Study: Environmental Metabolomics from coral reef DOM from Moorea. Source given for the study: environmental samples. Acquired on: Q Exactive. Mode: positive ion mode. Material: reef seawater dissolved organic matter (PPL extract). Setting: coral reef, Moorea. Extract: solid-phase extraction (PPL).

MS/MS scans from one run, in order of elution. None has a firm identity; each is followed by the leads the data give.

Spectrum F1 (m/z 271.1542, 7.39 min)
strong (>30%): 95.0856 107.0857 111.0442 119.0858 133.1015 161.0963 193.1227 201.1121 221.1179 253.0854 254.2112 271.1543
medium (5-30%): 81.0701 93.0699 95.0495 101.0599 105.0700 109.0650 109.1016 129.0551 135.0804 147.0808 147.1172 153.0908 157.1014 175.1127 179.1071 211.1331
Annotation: Ion C14H23O5+, likely [M+H]+ of C14H22O5; structure open. A better scan would help confirm this.
Peak formulas, by exact mass: m/z 81.0701 C6H9+ (C8H14O5 lost); m/z 93.0699 C7H9+ (C7H14O5 lost); m/z 95.0495 C6H7O+ (C8H16O4 lost); m/z 95.0856 C7H11+ (C7H12O5 lost); m/z 101.0599 C5H9O2+ (C9H14O3 lost); m/z 105.0700 C8H9+ (C6H14O5 lost); m/z 107.0857 C8H11+ (C6H12O5 lost); m/z 109.0650 C7H9O+ (C7H14O4 lost); m/z 109.1016 C8H13+ (C6H10O5 lost); m/z 111.0442 C6H7O2+ (C8H16O3 lost); m/z 119.0858 C9H11+ (C5H12O5 lost); m/z 129.0551 C6H9O3+ (C8H14O2 lost); m/z 133.1015 C10H13+ (C4H10O5 lost); m/z 135.0804 C9H11O+ (C5H12O4 lost); m/z 147.0808 C10H11O+ (C4H12O4 lost); m/z 147.1172 C11H15+ (C3H8O5 lost); m/z 153.0908 C9H13O2+ (C5H10O3 lost); m/z 157.1014 C12H13+ (C2H10O5 lost); m/z 161.0963 C11H13O+ (C3H10O4 lost); m/z 175.1127 C12H15O+ (C2H8O4 lost); m/z 179.1071 C11H15O2+ (C3H8O3 lost); m/z 193.1227 C12H17O2+ (C2H6O3 lost); m/z 201.1121 C10H17O4+ (C4H6O lost); m/z 211.1331 C12H19O3+ (C2H4O2 lost); m/z 221.1179 C13H17O3+ (CH6O2 lost); m/z 271.1543 C14H23O5+ precursor

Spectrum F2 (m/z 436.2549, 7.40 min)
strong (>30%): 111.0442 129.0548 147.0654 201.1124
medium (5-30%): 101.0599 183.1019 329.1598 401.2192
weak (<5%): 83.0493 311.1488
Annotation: [M+NH4]+ of C20H34O9, probably (AA-BD)2 linear, O=C(O)CCCCC(=O)OCCCCOC(=O)CCCCC(=O)OCCCCO. Likely class: Hydroxy acids and derivatives.
Peak formulas, by exact mass: m/z 101.0599 C5H9O2+; m/z 111.0442 C6H7O2+; m/z 129.0548 C6H9O3+; m/z 147.0654 C6H11O4+; m/z 183.1019 C10H15O3+; m/z 201.1124 C10H17O4+
Chance of each structure for C20H34O9 [M+NH4]+: (AA-BD)2 linear, O=C(O)CCCCC(=O)OCCCCOC(=O)CCCCC(=O)OCCCCO (82%); not listed (18%)

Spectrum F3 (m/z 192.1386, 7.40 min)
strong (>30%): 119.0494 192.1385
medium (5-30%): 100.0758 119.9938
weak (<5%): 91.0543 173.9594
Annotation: [M+H]+ of C12H17NO, probably DEET, CCN(CC)C(=O)c1cccc(C)c1. Likely class: Benzene and substituted derivatives.
Peak formulas, by exact mass: m/z 100.0758 C5H10NO+ (C7H8 lost); m/z 119.0494 C8H7O+ (C4H11N lost); m/z 192.1385 C12H18NO+ precursor
Chance of each structure for C12H17NO [M+H]+: DEET, CCN(CC)C(=O)c1cccc(C)c1 (78%); not listed (22%)

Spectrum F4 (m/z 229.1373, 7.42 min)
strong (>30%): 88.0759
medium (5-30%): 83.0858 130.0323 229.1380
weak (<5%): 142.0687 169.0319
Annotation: [M+H]+ of C11H20N2OS, probably N-cyclohexylmorpholine-4-carbothioamide, S=C(NC1CCCCC1)N1CCOCC1.
Peak formulas, by exact mass: m/z 83.0858 C6H11+ (C5H10N2OS lost); m/z 88.0759 C4H10NO+ (C7H11NS lost); m/z 130.0323 C5H8NOS+ (C6H13N lost); m/z 229.1380 C11H21N2OS+ precursor
Chance of each structure for C11H20N2OS [M+H]+: N-cyclohexylmorpholine-4-carbothioamide, S=C(NC1CCCCC1)N1CCOCC1 (74%); not listed (26%)

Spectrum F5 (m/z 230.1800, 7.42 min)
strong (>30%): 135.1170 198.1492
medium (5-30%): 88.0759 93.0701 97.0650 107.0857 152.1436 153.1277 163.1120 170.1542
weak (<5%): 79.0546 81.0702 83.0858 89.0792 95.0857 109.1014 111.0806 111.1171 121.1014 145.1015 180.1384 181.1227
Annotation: Unassigned.

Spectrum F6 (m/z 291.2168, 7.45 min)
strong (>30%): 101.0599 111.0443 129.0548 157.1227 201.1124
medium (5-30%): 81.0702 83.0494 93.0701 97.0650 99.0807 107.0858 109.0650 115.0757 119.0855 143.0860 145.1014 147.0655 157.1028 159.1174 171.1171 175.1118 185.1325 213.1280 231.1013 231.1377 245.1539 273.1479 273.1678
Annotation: Tentative composition C15H31O5+.
Peak formulas, by exact mass: m/z 81.0702 C6H9+; m/z 83.0494 C5H7O+; m/z 93.0701 C7H9+ (C8H22O5 lost); m/z 97.0650 C6H9O+ (C9H22O4 lost); m/z 99.0807 C6H11O+ (C9H20O4 lost); m/z 101.0599 C5H9O2+ (C10H22O3 lost); m/z 107.0858 C8H11+ (C7H20O5 lost); m/z 109.0650 C7H9O+ (C8H22O4 lost); m/z 111.0443 C6H7O2+ (C9H24O3 lost); m/z 115.0757 C6H11O2+ (C9H20O3 lost); m/z 119.0855 C9H11+ (C6H20O5 lost); m/z 129.0548 C6H9O3+ (C9H22O2 lost); m/z 143.0860 C11H11+ (C4H20O5 lost); m/z 145.1014 C11H13+ (C4H18O5 lost); m/z 147.0655 C6H11O4+ (C9H20O lost); m/z 157.1227 C9H17O2+ (C6H14O3 lost); m/z 159.1174 C12H15+ (C3H16O5 lost); m/z 175.1118 C12H15O+ (C3H16O4 lost)

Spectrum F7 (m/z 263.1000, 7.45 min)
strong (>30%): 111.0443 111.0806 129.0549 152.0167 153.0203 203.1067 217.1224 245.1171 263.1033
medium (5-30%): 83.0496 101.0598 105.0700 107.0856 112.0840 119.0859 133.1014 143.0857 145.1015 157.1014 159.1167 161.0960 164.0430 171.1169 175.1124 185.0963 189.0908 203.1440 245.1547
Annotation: Small ions: 129.0549 C6H9O3+, 111.0806 C7H11O+, 111.0443 C6H7O2+, 107.0856 C8H11+, 105.0700 C8H9+, 101.0598 C5H9O2+, 83.0496 C5H7O+.

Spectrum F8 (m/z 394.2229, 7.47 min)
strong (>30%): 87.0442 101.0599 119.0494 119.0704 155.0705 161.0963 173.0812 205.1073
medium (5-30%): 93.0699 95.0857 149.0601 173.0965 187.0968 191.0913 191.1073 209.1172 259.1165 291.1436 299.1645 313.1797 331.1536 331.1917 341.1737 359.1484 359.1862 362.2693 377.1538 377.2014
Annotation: Tentative composition C21H32NO6+.
Peak formulas, by exact mass: m/z 87.0442 C4H7O2+; m/z 93.0699 C7H9+; m/z 95.0857 C7H11+; m/z 101.0599 C5H9O2+; m/z 119.0494 C8H7O+; m/z 119.0704 C5H11O3+; m/z 149.0601 C9H9O2+; m/z 155.0705 C8H11O3+; m/z 161.0963 C11H13O+; m/z 173.0812 C8H13O4+; m/z 173.0965 C12H13O+; m/z 187.0968 C9H15O4+; m/z 191.0913 C8H15O5+; m/z 191.1073 C12H15O2+; m/z 205.1073 C9H17O5+ (C12H15NO lost); m/z 209.1172 C12H17O3+ (C9H15NO3 lost); m/z 299.1645 C19H23O3+ (C2H9NO3 lost); m/z 313.1797 C20H25O3+ (CH7NO3 lost); m/z 331.1536 C19H23O5+ (C2H9NO lost); m/z 331.1917 C20H27O4+ (CH5NO2 lost); m/z 359.1862 C21H27O5+ (H2O + NH3 lost)

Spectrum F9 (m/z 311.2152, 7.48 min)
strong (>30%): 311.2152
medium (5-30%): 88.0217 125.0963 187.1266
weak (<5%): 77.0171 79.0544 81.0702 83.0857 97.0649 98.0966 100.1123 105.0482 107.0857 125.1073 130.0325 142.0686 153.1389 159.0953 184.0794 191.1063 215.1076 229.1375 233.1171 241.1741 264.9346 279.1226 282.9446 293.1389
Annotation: Small ions: 153.1389 C9H17N2+, 125.1073 C7H13N2+, 125.0963 C8H13O+, 107.0857 C8H11+, 83.0857 C6H11+, 81.0702 C6H9+. Candidate ion formulas, none certain: C17H31N2OS+ (97% of fragment height).

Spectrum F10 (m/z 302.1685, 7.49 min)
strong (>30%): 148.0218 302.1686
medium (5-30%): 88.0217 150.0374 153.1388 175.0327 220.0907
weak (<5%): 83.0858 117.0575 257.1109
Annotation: Candidate ion formulas, none certain: C17H24N3S+ (100% of fragment height). If right, neutral C17H23N3S, [M+H]+. Under C17H24N3S+: peaks explained: 220.0907 C11H14N3S+, 175.0327 C9H7N2S+, 153.1388 C9H17N2+, 150.0374 C8H8NS+, 148.0218 C8H6NS+, 88.0217 C3H6NS+.

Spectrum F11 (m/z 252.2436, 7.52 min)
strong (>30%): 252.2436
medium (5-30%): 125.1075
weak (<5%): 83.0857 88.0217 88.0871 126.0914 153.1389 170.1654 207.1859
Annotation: Tentatively 2,3-dicyclohexyl-1,1-dimethylguanidine, CN(C)C(=NC1CCCCC1)NC1CCCCC1 (C15H29N3, [M+H]+). Likely class: Organonitrogen compounds.
Peak formulas, by exact mass: m/z 83.0857 C6H11+ (C9H19N3 lost); m/z 125.1075 C7H13N2+ (C8H17N lost); m/z 153.1389 C9H17N2+ (C6H13N lost); m/z 170.1654 C9H20N3+ (C6H10 lost); m/z 207.1859 C13H23N2+ (C2H7N lost); m/z 252.2436 C15H30N3+ precursor
Chance of each structure for C15H29N3 [M+H]+: 2,3-dicyclohexyl-1,1-dimethylguanidine, CN(C)C(=NC1CCCCC1)NC1CCCCC1 (51%); not listed (49%)

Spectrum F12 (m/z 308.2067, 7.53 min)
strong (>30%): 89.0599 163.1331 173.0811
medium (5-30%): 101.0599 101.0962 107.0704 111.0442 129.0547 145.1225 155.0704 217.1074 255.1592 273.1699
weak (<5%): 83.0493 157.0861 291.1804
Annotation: The ion is C14H30NO6+.
Peak formulas, by exact mass: m/z 89.0599 C4H9O2+; m/z 101.0599 C5H9O2+; m/z 101.0962 C6H13O+; m/z 107.0704 C4H11O3+; m/z 111.0442 C6H7O2+ (C8H23NO4 lost); m/z 129.0547 C6H9O3+ (C8H21NO3 lost); m/z 145.1225 C8H17O2+ (C6H13NO4 lost); m/z 155.0704 C8H11O3+ (C6H19NO3 lost); m/z 157.0861 C8H13O3+ (C6H17NO3 lost); m/z 163.1331 C8H19O3+ (C6H11NO3 lost); m/z 255.1592 C14H23O4+ (2 H2O + NH3 lost); m/z 273.1699 C14H25O5+ (H2O + NH3 lost)

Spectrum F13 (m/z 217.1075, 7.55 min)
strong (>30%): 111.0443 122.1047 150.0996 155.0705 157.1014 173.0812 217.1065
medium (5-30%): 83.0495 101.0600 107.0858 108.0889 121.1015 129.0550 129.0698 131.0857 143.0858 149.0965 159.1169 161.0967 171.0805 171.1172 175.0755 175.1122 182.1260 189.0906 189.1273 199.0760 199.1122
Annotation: Tentative composition C10H17O5+. May be an in-source fragment.

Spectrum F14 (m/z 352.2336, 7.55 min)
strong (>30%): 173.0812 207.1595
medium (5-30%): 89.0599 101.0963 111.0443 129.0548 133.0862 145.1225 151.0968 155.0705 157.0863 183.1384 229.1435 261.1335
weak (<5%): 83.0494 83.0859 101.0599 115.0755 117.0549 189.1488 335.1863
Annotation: Tentatively 6-[2-[2-(2-butoxyethoxy)ethoxy]ethoxy]-6-oxohexanoic acid, CCCCOCCOCCOCCOC(=O)CCCCC(=O)O (C16H30O7, [M+NH4]+).
Peak formulas, by exact mass: m/z 89.0599 C4H9O2+; m/z 101.0599 C5H9O2+; m/z 101.0963 C6H13O+; m/z 111.0443 C6H7O2+; m/z 129.0548 C6H9O3+; m/z 133.0862 C6H13O3+; m/z 145.1225 C8H17O2+; m/z 151.0968 C6H15O4+; m/z 155.0705 C8H11O3+ (C8H23NO4 lost); m/z 157.0863 C8H13O3+ (C8H21NO4 lost); m/z 173.0812 C8H13O4+ (C8H21NO3 lost); m/z 183.1384 C11H19O2+ (C5H15NO5 lost); m/z 189.1488 C10H21O3+ (C6H13NO4 lost); m/z 207.1595 C10H23O4+ (C6H11NO3 lost)
Chance of each structure for C16H30O7 [M+NH4]+: 6-[2-[2-(2-butoxyethoxy)ethoxy]ethoxy]-6-oxohexanoic acid, CCCCOCCOCCOCCOC(=O)CCCCC(=O)O (56%); not listed (44%)

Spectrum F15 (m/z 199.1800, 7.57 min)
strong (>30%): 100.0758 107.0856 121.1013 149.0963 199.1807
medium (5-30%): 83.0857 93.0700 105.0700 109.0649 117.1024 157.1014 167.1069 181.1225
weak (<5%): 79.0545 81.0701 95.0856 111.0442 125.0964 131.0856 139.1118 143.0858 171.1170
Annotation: Ion C11H23N2O+, likely [M+H]+ of C11H22N2O; structure open.
Peak formulas, by exact mass: m/z 79.0545 C6H7+ (C5H16N2O lost); m/z 81.0701 C6H9+ (C5H14N2O lost); m/z 83.0857 C6H11+ (C5H12N2O lost); m/z 93.0700 C7H9+ (C4H14N2O lost); m/z 100.0758 C5H10NO+ (C6H13N lost); m/z 105.0700 C8H9+ (C3H14N2O lost); m/z 107.0856 C8H11+ (C3H12N2O lost); m/z 109.0649 C7H9O+ (C4H14N2 lost); m/z 117.1024 C5H13N2O+ (C6H10 lost); m/z 121.1013 C9H13+ (C2H10N2O lost); m/z 139.1118 C9H15O+ (C2H8N2 lost); m/z 199.1807 C11H23N2O+ precursor

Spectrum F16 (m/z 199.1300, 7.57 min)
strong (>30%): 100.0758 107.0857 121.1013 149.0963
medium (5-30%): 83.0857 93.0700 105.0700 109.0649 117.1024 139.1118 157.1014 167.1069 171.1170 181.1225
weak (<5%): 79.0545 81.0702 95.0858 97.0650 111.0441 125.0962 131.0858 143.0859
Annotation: Unassigned.

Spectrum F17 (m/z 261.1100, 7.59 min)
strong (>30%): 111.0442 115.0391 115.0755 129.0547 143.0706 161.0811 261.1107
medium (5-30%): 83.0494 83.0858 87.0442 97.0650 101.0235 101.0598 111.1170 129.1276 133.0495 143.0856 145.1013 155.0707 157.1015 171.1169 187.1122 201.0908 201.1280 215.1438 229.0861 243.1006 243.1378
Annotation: Ion C13H18NaO4+, likely [M+Na]+ of C13H18O4; structure open. A better scan would help confirm this.
Peak formulas, by exact mass: m/z 83.0494 C5H7O+ (C8H11NaO3 lost); m/z 83.0858 C6H11+ (C7H7NaO4 lost); m/z 87.0442 C4H7O2+ (C9H11NaO2 lost); m/z 97.0650 C6H9O+ (C7H9NaO3 lost); m/z 101.0235 C4H5O3+ (C9H13NaO lost); m/z 101.0598 C5H9O2+ (C8H9NaO2 lost); m/z 111.0442 C6H7O2+ (C7H11NaO2 lost); m/z 111.1170 C8H15+ (C5H3NaO4 lost); m/z 115.0391 C5H7O3+ (C8H11NaO lost); m/z 115.0755 C6H11O2+ (C7H7NaO2 lost); m/z 129.0547 C6H9O3+ (C7H9NaO lost); m/z 133.0495 C5H9O4+ (C8H9Na lost); m/z 143.0706 C7H11O3+ (C6H7NaO lost); m/z 143.0856 C11H11+ (C2H7NaO4 lost); m/z 145.1013 C11H13+ (C2H5NaO4 lost); m/z 155.0707 C8H11O3+ (C5H7NaO lost); m/z 157.1015 C12H13+ (CH5NaO4 lost); m/z 161.0811 C7H13O4+ (C6H5Na lost); m/z 187.1122 C13H15O+ (H3NaO3 lost); m/z 201.0908 C13H13O2+ (H5NaO2 lost); m/z 261.1107 C13H18NaO4+ precursor

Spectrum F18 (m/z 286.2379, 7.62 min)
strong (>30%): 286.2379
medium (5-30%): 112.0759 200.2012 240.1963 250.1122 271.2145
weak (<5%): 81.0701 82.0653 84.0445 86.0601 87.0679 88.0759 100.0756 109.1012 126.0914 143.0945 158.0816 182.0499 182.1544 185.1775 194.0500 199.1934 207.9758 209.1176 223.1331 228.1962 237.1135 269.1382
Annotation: Tentative composition C16H32NO3+.
Peak formulas, by exact mass: m/z 81.0701 C6H9+; m/z 82.0653 C5H8N+; m/z 84.0445 C4H6NO+; m/z 86.0601 C4H8NO+; m/z 88.0759 C4H10NO+ (C12H22O2 lost); m/z 100.0756 C5H10NO+ (C11H22O2 lost); m/z 109.1012 C8H13+ (C8H19NO3 lost); m/z 112.0759 C6H10NO+ (C10H22O2 lost); m/z 126.0914 C7H12NO+ (C9H20O2 lost); m/z 158.0816 C7H12NO3+ (C9H20 lost); m/z 182.1544 C11H20NO+ (C5H12O2 lost); m/z 200.2012 C12H26NO+ (C4H6O2 lost); m/z 228.1962 C13H26NO2+ (C3H6O lost); m/z 240.1963 C14H26NO2+ (C2H6O lost); m/z 286.2379 C16H32NO3+ precursor

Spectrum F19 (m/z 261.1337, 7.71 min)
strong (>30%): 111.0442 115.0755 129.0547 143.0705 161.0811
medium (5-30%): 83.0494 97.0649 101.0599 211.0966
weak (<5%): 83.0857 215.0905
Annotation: Ion C12H21O6+, likely [M+H]+ of C12H20O6; structure open.
Peak formulas, by exact mass: m/z 83.0494 C5H7O+ (C7H14O5 lost); m/z 97.0649 C6H9O+ (C6H12O5 lost); m/z 101.0599 C5H9O2+ (C7H12O4 lost); m/z 111.0442 C6H7O2+ (C6H14O4 lost); m/z 115.0755 C6H11O2+ (C6H10O4 lost); m/z 129.0547 C6H9O3+ (C6H12O3 lost); m/z 143.0705 C7H11O3+ (C5H10O3 lost); m/z 161.0811 C7H13O4+ (C5H8O2 lost); m/z 211.0966 C11H15O4+ (CH6O2 lost)
